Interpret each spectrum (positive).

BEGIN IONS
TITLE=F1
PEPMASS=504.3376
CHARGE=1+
87.0442 7 C4H7O2+
89.0599 100 C4H9O2+
133.0861 75 C6H13O3+
177.1124 23 C8H17O4+
221.1386 4 C10H21O5+
459.2803 13 C20H43O11+ (C2H7N lost)
504.3383 6 C22H50NO11+ (precursor)
END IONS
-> Tentatively CCOCCOCCOCCOCCOCCOCCOCCOCCOCCOCCO (C22H46O11, [M+NH4]+). Likely class: Organooxygen compounds. (p = 0.64). Retention time: 2.0 min.
Ranked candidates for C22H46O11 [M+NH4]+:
- 0.64 CCOCCOCCOCCOCCOCCOCCOCCOCCOCCOCCO
- 0.03 OCCOCCOCCOCCOCCCCOCCOCCOCCOCCOCCO
- 0.33 none of these

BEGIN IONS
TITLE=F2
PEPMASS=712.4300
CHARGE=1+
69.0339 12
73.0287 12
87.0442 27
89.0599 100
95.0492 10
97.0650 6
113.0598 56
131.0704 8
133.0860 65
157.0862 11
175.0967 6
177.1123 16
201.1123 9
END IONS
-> Tentative formulas, best first: C37H62NO12+ (97% of fragment height). Fragments with one fitting formula: 89.0599 C4H9O2+, 87.0442 C4H7O2+, 73.0287 C3H5O2+. Retention time: 2.0 min.

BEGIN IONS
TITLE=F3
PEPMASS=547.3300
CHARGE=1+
87.0443 11 C4H7O2+
89.0599 100 C4H9O2+
133.0861 49 C6H13O3+
177.1124 11 C8H17O4+
END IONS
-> [M+H]+ of C24H50O13, probably dodecaethylene glycol, OCCOCCOCCOCCOCCOCCOCCOCCOCCOCCOCCOCCO. Likely class: Organooxygen compounds. (p = 0.84). Retention time: 2.1 min.
Ranked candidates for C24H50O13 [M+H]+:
- 0.84 dodecaethylene glycol, OCCOCCOCCOCCOCCOCCOCCOCCOCCOCCOCCOCCO
- 0.16 none of these

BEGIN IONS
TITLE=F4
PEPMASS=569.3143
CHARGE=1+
89.0603 1 C4H9O2+
233.1177 1 C14H17O3+
249.1123 29 C14H17O4+
569.3151 100 C24H50NaO13+ (precursor)
END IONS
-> [M+Na]+ of C24H50O13, probably dodecaethylene glycol, OCCOCCOCCOCCOCCOCCOCCOCCOCCOCCOCCOCCO. This ion alone may not settle the call. (p = 0.78). Retention time: 2.1 min.

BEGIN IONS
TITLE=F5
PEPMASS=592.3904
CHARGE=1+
87.0443 11 C4H7O2+
89.0599 100 C4H9O2+
90.0632 5
131.0706 4 C6H11O3+
133.0861 67 C6H13O3+
134.0894 4
177.1124 20 C8H17O4+
547.3336 5 C24H51O13+ (C2H7N lost)
END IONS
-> C26H58NO13+; most likely C26H54O13 as [M+NH4]+. No structure assigned. (p = 0.77). Retention time: 2.1 min.
Ranked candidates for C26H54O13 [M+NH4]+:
- 0.43 CCOCCOCCOCCOCCOCCOCCOCCOCCOCCOCCOCCOCCO
- 0.05 OCCOCCOCCOCCOCCOCCCCOCCOCCOCCOCCOCCOCCO
- 0.52 none of these

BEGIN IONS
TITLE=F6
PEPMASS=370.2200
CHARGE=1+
69.0339 11 C4H5O+
73.0288 6 C3H5O2+
87.0443 23 C4H7O2+
89.0599 100 C4H9O2+
113.0598 25 C6H9O2+
133.0861 43 C6H13O3+
177.1125 7 C8H17O4+ (C11H15NO2 lost)
END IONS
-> Best ion formula, uncertain: C19H32NO6+. The call may need more than this one scan. (p = 0.53). Retention time: 2.1 min.

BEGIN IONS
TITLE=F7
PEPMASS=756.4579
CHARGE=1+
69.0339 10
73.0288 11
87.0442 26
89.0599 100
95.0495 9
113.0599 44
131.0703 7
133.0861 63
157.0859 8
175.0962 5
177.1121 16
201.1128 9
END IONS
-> Fragments with one fitting formula: 89.0599 C4H9O2+, 87.0442 C4H7O2+, 73.0288 C3H5O2+. Retention time: 2.1 min.

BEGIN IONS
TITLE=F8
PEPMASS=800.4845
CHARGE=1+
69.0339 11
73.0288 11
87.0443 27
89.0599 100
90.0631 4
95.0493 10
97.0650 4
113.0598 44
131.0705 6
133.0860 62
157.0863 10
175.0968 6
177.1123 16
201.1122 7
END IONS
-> Fragments with one fitting formula: 89.0599 C4H9O2+, 87.0443 C4H7O2+, 73.0288 C3H5O2+. Retention time: 2.1 min.

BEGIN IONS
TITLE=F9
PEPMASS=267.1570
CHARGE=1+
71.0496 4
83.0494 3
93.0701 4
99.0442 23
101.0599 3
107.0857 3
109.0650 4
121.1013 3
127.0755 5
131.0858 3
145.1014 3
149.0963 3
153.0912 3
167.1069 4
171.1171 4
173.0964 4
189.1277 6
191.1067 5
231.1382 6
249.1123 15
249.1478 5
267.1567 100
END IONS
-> Losses from the precursor: H2O to 249.1478. Retention time: 2.1 min.

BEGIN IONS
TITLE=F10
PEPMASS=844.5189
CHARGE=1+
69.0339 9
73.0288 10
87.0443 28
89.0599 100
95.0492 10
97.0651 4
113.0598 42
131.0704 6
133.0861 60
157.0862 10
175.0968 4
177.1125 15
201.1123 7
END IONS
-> Fragments with one fitting formula: 89.0599 C4H9O2+, 87.0443 C4H7O2+, 73.0288 C3H5O2+. Retention time: 2.2 min.

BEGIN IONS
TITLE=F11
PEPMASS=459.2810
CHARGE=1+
87.0442 18 C4H7O2+
89.0599 100 C4H9O2+
102.0916 6
113.0597 5 C6H9O2+
133.0861 52 C6H13O3+
177.1124 10 C8H17O4+
END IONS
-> [M+H]+ of C20H42O11, probably decaethylene glycol, OCCOCCOCCOCCOCCOCCOCCOCCOCCOCCO. (p = 0.77). Retention time: 2.2 min.
Ranked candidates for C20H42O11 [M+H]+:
- 0.77 decaethylene glycol, OCCOCCOCCOCCOCCOCCOCCOCCOCCOCCO
- 0.23 none of these

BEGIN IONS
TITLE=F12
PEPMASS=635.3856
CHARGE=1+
87.0443 15 C4H7O2+
89.0599 100 C4H9O2+
133.0861 52 C6H13O3+
177.1125 11 C8H17O4+
END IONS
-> [M+H]+ of C28H58O15, probably HO-PEG14-OH, OCCOCCOCCOCCOCCOCCOCCOCCOCCOCCOCCOCCOCCOCCO. Likely class: Organooxygen compounds. (p = 0.83). Retention time: 2.2 min.
Ranked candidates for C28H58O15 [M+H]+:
- 0.83 HO-PEG14-OH, OCCOCCOCCOCCOCCOCCOCCOCCOCCOCCOCCOCCOCCOCCO
- 0.17 none of these

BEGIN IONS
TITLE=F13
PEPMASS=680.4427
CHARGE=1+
87.0443 13 C4H7O2+
89.0599 100 C4H9O2+
133.0861 59 C6H13O3+
177.1124 16 C8H17O4+
END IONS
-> C30H66NO15+; most likely C30H62O15 as [M+NH4]+. No structure assigned. (p = 0.87). Retention time: 2.2 min.
Ranked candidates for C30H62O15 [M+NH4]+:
- 0.43 CCOCCOCCOCCOCCOCCOCCOCCOCCOCCOCCOCCOCCOCCOCCO
- 0.17 OCCOCCOCCOCCOCCOCCOCCCCOCCOCCOCCOCCOCCOCCOCCO
- 0.40 none of these

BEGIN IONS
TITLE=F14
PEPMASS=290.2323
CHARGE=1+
71.0495 7 C4H7O+
85.0651 6 C5H9O+
93.0701 5 C7H9+ (C8H23NO4 lost)
99.0442 9 C5H7O2+ (C10H25NO2 lost)
99.0805 4 C6H11O+ (C9H21NO3 lost)
107.0856 5 C8H11+ (C7H21NO4 lost)
109.1013 55 C8H13+ (C7H19NO4 lost)
110.1047 5
123.0806 12 C8H11O+ (C7H21NO3 lost)
127.0756 6 C7H11O2+ (C8H21NO2 lost)
127.1119 73 C8H15O+ (C7H17NO3 lost)
128.1152 6
133.1013 9 C10H13+ (C5H19NO4 lost)
149.1327 7 C11H17+ (C4H15NO4 lost)
151.1120 15 C10H15O+ (C5H17NO3 lost)
167.1432 6
173.1325 7 C13H17+ (C2H15NO4 lost)
191.1432 12 C13H19O+ (C2H13NO3 lost)
209.1539 51 C13H21O2+ (C2H11NO2 lost)
210.1572 8
227.1646 100 C13H23O3+ (C2H9NO lost)
228.1678 14
END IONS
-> C15H32NO4+; most likely C15H28O4 as [M+NH4]+. No structure assigned. (p = 0.85). Retention time: 2.2 min.

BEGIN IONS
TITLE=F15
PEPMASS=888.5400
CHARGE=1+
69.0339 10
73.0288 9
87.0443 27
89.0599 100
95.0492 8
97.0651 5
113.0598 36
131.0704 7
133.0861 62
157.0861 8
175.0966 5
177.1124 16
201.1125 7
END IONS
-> Fragments with one fitting formula: 89.0599 C4H9O2+, 87.0443 C4H7O2+, 73.0288 C3H5O2+. Retention time: 2.2 min.

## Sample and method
Sample origin: Homo sapiens
Mass spectrometer: Q Exactive
Study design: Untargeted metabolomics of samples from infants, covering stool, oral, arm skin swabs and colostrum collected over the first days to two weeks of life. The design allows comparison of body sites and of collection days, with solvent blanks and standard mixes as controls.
Extract: ethanol-water (9:1)
Time: day 4
Material: feces
Method: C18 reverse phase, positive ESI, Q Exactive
Tags: SEED, untargeted metabolomics, fecal
